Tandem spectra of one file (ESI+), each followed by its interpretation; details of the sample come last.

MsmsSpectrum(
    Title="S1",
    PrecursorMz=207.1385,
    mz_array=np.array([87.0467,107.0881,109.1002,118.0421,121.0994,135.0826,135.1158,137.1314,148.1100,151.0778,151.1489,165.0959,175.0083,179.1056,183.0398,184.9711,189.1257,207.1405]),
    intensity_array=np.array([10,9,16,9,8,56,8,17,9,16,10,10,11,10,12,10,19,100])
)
Low-mass fragments fit 151.1489 C11H19+. Eluted at 138 s.

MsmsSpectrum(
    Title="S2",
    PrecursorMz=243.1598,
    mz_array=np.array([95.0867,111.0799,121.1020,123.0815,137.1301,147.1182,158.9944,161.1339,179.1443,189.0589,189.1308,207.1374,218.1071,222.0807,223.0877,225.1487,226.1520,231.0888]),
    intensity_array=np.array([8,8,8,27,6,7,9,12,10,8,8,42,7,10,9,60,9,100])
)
C13H23O4+; most likely C13H22O4 as [M+H]+. No structure assigned. Confidence 0.78. Eluted at 138 s.
Assigned peaks: m/z 95.0867 C7H11+; m/z 111.0799 C7H11O+; m/z 121.1020 C9H13+; m/z 123.0815 C8H11O+; m/z 179.1443 C12H19O+ (loss of CH2O2 + H2O); m/z 207.1374 C13H19O2+ (loss of 2 H2O); m/z 225.1487 C13H21O3+ (loss of H2O)

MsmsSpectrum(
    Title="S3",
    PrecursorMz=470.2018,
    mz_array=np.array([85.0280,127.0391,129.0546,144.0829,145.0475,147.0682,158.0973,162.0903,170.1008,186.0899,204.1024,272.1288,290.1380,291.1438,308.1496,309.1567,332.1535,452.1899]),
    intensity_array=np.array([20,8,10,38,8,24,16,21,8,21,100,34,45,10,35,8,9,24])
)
C22H32NO10+; most likely C22H31NO10 as [M+H]+. No structure assigned. Confidence 0.82. Eluted at 140 s.
Assigned peaks: m/z 85.0280 C4H5O2+; m/z 127.0391 C6H7O3+; m/z 129.0546 C6H9O3+; m/z 158.0973 C11H12N+; m/z 162.0903 C10H12NO+; m/z 186.0899 C12H12NO+; m/z 204.1024 C12H14NO2+; m/z 272.1288 C16H18NO3+; m/z 290.1380 C16H20NO4+; m/z 308.1496 C16H22NO5+; m/z 332.1535 C11H26NO10+; m/z 452.1899 C22H30NO9+ (loss of H2O)

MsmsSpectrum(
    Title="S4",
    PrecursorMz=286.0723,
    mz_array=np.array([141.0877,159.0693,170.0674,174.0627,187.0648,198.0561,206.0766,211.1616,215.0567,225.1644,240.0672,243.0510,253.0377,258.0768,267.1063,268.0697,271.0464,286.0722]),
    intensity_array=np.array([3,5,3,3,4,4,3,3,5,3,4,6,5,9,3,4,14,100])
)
Best ion formula, uncertain: C15H12NO5+. Eluted at 141 s.

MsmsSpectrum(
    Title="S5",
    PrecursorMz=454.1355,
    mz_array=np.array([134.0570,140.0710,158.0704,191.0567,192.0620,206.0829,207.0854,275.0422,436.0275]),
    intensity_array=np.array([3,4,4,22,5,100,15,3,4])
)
C20H24NO11+; most likely C20H23NO11 as [M+H]+. No structure assigned. Eluted at 141 s.

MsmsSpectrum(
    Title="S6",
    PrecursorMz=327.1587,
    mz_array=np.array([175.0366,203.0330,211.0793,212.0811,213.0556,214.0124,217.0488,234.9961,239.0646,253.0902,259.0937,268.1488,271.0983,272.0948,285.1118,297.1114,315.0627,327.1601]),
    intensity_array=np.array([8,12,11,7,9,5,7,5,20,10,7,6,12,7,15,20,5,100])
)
C20H23O4+; most likely C20H22O4 as [M+H]+. No structure assigned. Eluted at 141 s.

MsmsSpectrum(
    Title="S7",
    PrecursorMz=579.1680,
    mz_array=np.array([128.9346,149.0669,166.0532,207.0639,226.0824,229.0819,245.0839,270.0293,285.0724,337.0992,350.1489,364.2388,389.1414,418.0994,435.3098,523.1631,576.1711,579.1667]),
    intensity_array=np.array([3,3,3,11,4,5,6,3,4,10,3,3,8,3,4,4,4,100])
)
Best ion formula, uncertain: C25H32NaO14+. Confidence 0.57. Eluted at 142 s.
Assigned peaks: m/z 229.0819 C12H14NaO3+; m/z 285.0724 C14H14NaO5+; m/z 337.0992 C9H21O13+; m/z 579.1667 C25H32NaO14+ (precursor)

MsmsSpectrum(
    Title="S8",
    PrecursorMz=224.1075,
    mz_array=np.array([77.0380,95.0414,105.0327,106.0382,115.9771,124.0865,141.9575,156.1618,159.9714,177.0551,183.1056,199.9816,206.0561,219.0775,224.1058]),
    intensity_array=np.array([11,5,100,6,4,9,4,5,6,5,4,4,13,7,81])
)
Ion formula C15H14NO+; adduct and structure open. This scan alone may not settle the call. Confidence 0.98. Eluted at 144 s.
Assigned peaks: m/z 77.0380 C6H5+; m/z 105.0327 C7H5O+; m/z 224.1058 C15H14NO+ (precursor)

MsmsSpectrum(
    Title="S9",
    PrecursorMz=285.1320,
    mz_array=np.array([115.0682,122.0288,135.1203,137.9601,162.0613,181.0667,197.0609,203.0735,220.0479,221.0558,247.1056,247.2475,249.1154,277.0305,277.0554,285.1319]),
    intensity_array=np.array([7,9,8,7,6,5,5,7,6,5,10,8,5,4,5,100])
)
Best ion formula, uncertain: C14H21O6+. This ion alone may not settle the call. Eluted at 144 s.

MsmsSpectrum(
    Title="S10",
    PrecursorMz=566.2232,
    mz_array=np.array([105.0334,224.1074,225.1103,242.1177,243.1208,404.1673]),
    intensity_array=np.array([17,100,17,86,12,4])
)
C27H36NO12+; most likely C27H35NO12 as [M+H]+. No structure assigned. Confidence 0.90. Eluted at 145 s.
Assigned peaks: m/z 105.0334 C7H5O+; m/z 224.1074 C15H14NO+; m/z 242.1177 C15H16NO2+

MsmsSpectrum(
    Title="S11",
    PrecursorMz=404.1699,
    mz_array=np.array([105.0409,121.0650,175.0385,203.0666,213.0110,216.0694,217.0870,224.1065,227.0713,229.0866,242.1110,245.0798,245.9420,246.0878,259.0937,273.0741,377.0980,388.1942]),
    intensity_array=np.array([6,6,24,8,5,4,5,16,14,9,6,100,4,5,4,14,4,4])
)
C21H26NO7+; most likely C21H25NO7 as [M+H]+. No structure assigned. Confidence 0.83. Eluted at 145 s.
Structure candidates for C21H22O7 [M+NH4]+, most likely first: Samidin, CC(=O)OC1c2c(ccc3ccc(=O)oc23)OC(C)(C)C1OC(=O)C=C(C)C: 0.07; CC(=O)OC1C(OC(=O)C=C(C)C)c2cc3ccc(=O)oc3cc2OC1(C)C: 0.07; CC=C(C)C(=O)OC1c2cc3ccc(=O)oc3cc2OC(C)(C)C1OC(C)=O: 0.06; CC=C(C)C(=O)OC1C(OC(C)=O)c2c(ccc3ccc(=O)oc23)OC1(C)C: 0.06; CC=C(C)C(=O)OC1c2c(ccc3ccc(=O)oc23)OC(C)(C)C1OC(C)=O: 0.06; not listed: 0.68
Assigned peaks: m/z 121.0650 C8H9O+; m/z 175.0385 C10H7O3+; m/z 217.0870 C13H13O3+; m/z 224.1065 C15H14NO+; m/z 227.0713 C14H11O3+; m/z 229.0866 C14H13O3+; m/z 245.0798 C14H13O4+; m/z 273.0741 C15H13O5+

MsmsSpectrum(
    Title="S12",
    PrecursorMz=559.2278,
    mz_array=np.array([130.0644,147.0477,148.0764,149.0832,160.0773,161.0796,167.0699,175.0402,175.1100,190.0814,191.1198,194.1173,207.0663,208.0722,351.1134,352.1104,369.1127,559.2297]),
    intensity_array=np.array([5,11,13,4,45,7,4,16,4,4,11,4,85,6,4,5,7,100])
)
C28H35N2O10+; most likely C28H34N2O10 as [M+H]+. No structure assigned. Confidence 0.76. Eluted at 146 s.
Structure candidates for C28H34N2O10 [M+H]+, most likely first: CNCCc1c[nH]c2ccc(OC3OC(COC(=O)C=Cc4cc(OC)c(O)c(OC)c4)C(O)C(O)C3O)cc12 (in silico): 0.16; not listed: 0.84
Assigned peaks: m/z 130.0644 C9H8N+; m/z 148.0764 C9H10NO+; m/z 167.0699 C9H11O3+; m/z 175.0402 C10H7O3+; m/z 175.1100 C12H15O+; m/z 194.1173 C11H16NO2+; m/z 207.0663 C11H11O4+; m/z 559.2297 C28H35N2O10+ (precursor)

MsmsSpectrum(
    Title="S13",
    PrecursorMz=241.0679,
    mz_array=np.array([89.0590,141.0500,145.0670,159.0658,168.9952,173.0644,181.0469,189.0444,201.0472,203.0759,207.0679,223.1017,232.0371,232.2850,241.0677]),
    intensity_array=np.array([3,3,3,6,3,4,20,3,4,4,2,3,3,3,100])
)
C9H14NaO6+; most likely C9H14O6 as [M+Na]+. No structure assigned. Eluted at 148 s.

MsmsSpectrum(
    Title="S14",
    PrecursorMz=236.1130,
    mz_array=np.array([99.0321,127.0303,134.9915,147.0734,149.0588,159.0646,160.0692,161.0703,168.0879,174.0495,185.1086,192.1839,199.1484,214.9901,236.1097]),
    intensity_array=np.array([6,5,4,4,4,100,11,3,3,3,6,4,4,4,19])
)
[M+NH4]+ of C9H14O6; a weak lead is triacetin, CC(=O)OCC(COC(C)=O)OC(C)=O or something close to it. This scan alone may not settle the call. Confidence 0.61. Eluted at 148 s.
Structure candidates for C9H14O6 [M+NH4]+, most likely first: triacetin, CC(=O)OCC(COC(C)=O)OC(C)=O: 0.48; 1,1-diacetyloxypropan-2-yl acetate, CC(=O)OC(C)C(OC(C)=O)OC(C)=O: 0.05; [2-acetyloxy-2-(2-oxopropoxy)ethyl] acetate, CC(=O)COC(COC(C)=O)OC(C)=O: 0.03; not listed: 0.44
Assigned peaks: m/z 159.0646 C7H11O4+ (loss of C2H7NO2); m/z 236.1097 C9H18NO6+ (precursor)

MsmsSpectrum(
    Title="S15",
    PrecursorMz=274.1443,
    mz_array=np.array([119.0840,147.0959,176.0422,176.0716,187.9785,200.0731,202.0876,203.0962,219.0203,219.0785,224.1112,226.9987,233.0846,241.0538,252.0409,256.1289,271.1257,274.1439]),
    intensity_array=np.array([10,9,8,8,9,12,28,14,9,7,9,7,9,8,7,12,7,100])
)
Best ion formula, uncertain: C16H20NO3+. Eluted at 152 s.

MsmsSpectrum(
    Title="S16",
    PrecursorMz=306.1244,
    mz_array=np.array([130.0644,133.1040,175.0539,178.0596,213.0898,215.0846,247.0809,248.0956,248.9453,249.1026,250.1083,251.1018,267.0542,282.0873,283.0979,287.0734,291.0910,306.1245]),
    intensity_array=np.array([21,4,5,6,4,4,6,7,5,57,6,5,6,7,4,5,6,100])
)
C18H16N3O2+; most likely C18H15N3O2 as [M+H]+. No structure assigned. This scan alone may not settle the call. Confidence 0.74. Eluted at 155 s.
Assigned peaks: m/z 130.0644 C9H8N+; m/z 178.0596 C8H8N3O2+; m/z 213.0898 C14H13O2+ (loss of C4H3N3); m/z 215.0846 C17H11+ (loss of CH5N3O2); m/z 249.1026 C16H13N2O+ (loss of C2H3NO); m/z 306.1245 C18H16N3O2+ (precursor)

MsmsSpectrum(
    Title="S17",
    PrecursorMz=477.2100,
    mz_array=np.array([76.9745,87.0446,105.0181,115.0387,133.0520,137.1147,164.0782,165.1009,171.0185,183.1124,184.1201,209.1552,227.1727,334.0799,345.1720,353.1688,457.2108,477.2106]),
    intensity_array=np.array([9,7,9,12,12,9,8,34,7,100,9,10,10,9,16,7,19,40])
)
Low-mass fragments fit 115.0387 C5H7O3+, 105.0181 C3H5O4+, 87.0446 C4H7O2+. Eluted at 155 s.

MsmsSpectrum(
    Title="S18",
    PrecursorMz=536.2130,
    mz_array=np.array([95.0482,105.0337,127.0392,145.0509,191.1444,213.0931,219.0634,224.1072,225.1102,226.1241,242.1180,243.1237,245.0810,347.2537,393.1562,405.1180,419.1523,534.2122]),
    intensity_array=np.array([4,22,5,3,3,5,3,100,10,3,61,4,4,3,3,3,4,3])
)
Best ion formula, uncertain: C26H34NO11+. Confidence 0.68. Eluted at 158 s.
Assigned peaks: m/z 95.0482 C6H7O+; m/z 105.0337 C7H5O+; m/z 127.0392 C6H7O3+; m/z 224.1072 C15H14NO+; m/z 242.1180 C15H16NO2+

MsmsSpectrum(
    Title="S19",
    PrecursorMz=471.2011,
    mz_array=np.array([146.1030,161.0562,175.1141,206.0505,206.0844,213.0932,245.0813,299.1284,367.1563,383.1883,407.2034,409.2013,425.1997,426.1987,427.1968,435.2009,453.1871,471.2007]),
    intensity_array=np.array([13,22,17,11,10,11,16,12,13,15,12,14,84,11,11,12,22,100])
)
Ion formula C26H31O8+; adduct and structure open. Eluted at 159 s.

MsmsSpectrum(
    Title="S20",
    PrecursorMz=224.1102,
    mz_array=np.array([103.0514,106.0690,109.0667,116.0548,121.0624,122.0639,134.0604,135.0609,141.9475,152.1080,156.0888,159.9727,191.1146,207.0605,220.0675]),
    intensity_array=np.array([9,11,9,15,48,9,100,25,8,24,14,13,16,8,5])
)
C12H18NOS+; most likely C12H17NOS as [M+H]+. No structure assigned. This scan alone may not settle the call. Confidence 0.80. Eluted at 160 s.
Assigned peaks: m/z 106.0690 C4H12NS+; m/z 134.0604 C8H8NO+ (loss of C4H10S); m/z 152.1080 C9H14NO+ (loss of C3H4S)

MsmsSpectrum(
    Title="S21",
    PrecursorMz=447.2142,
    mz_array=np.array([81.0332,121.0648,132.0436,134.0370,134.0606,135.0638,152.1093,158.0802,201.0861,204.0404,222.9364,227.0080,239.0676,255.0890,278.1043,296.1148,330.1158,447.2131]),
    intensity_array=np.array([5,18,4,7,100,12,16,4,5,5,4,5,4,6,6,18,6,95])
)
C23H31N2O7+; most likely C23H30N2O7 as [M+H]+. No structure assigned. This scan alone may not settle the call. Confidence 0.88. Eluted at 160 s.
Structure candidates for C23H30N2O7 [M+H]+, most likely first: CNCCc1ccc(OC2OC(COC(=O)c3ccccc3NC)C(O)C(O)C2O)cc1 (in silico): 0.15; not listed: 0.85
Assigned peaks: m/z 81.0332 C5H5O+; m/z 121.0648 C8H9O+; m/z 132.0436 C8H6NO+; m/z 134.0606 C8H8NO+; m/z 158.0802 C7H12NO3+; m/z 201.0861 C8H13N2O4+; m/z 239.0676 C10H11N2O5+; m/z 278.1043 C14H16NO5+; m/z 447.2131 C23H31N2O7+ (precursor)

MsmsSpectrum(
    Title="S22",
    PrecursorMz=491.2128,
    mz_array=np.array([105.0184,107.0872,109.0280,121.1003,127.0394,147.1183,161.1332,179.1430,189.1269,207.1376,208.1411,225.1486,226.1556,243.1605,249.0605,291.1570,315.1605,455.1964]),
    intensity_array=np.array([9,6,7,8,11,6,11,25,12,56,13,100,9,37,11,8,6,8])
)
C22H35O12+; most likely C22H34O12 as [M+H]+. No structure assigned. Confidence 0.84. Eluted at 161 s.
Assigned peaks: m/z 105.0184 C3H5O4+; m/z 109.0280 C6H5O2+; m/z 121.1003 C9H13+; m/z 127.0394 C6H7O3+; m/z 161.1332 C12H17+; m/z 179.1430 C12H19O+; m/z 189.1269 C13H17O+; m/z 207.1376 C13H19O2+; m/z 225.1486 C13H21O3+; m/z 243.1605 C13H23O4+; m/z 249.0605 C9H13O8+; m/z 291.1570 C17H23O4+; m/z 315.1605 C19H23O4+

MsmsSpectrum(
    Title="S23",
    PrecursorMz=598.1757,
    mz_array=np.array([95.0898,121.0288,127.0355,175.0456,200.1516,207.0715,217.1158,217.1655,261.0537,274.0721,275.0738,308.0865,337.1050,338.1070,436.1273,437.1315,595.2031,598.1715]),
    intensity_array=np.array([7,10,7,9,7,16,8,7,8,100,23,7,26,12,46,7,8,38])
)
Best ion formula, uncertain: C26H32NO15+. Confidence 0.54. Eluted at 163 s.
Assigned peaks: m/z 121.0288 C7H5O2+; m/z 261.0537 C17H9O3+; m/z 274.0721 C14H12NO5+; m/z 337.1050 C20H17O5+; m/z 598.1715 C26H32NO15+ (precursor)

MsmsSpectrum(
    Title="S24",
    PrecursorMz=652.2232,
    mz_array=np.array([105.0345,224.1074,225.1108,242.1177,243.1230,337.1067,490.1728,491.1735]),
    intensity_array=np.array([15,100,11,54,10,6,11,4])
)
Best ion formula, uncertain: C30H38NO15+. Confidence 0.57. Eluted at 164 s.
Assigned peaks: m/z 105.0345 C7H5O+; m/z 224.1074 C15H14NO+; m/z 242.1177 C15H16NO2+; m/z 337.1067 C20H17O5+; m/z 490.1728 C24H28NO10+

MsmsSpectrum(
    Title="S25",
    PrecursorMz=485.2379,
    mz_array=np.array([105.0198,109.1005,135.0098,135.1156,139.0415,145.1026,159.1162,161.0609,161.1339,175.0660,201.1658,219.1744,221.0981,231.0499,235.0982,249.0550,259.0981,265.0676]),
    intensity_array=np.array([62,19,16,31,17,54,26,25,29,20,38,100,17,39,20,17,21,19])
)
Ion formula C24H37O10+; adduct and structure open. This scan alone may not settle the call. Eluted at 166 s.

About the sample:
Sample origin: Citrus sinensis
MS platform: maXis 4G
Preparation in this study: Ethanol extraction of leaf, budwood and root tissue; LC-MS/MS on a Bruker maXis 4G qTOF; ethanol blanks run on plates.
Extract: ethanol
Disease rating: 4.5
Setting: orchard grove
Strain: Valencia scion
Genotype: rootstock Swingle
Health: Sick
Material: Roots
Study: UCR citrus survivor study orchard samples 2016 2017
